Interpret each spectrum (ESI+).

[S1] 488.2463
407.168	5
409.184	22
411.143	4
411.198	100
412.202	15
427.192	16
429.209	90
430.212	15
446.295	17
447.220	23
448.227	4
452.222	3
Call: Tentative formulas, best first: C27H38NO5S+ (score 0.42, explains 60%). It comes off at 343 s.

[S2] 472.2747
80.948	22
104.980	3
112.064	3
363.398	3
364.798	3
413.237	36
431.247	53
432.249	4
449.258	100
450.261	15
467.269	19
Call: Best ion formula, uncertain: C21H44O9P+. The selected precursor is its M+1 isotope peak. It comes off at 345 s.

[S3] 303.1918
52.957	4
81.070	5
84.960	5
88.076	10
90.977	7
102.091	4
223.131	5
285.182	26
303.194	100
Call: Best ion formula, uncertain: C17H28NaO3+. A better scan would help confirm this. Estimated probability 0.70. It comes off at 346 s.
Fragment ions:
81.070: C6H9+
223.131: C11H20NaO3+ (loss of C6H8)
285.182: C17H26NaO2+ (loss of H2O)
303.194: C17H28NaO3+ (precursor)
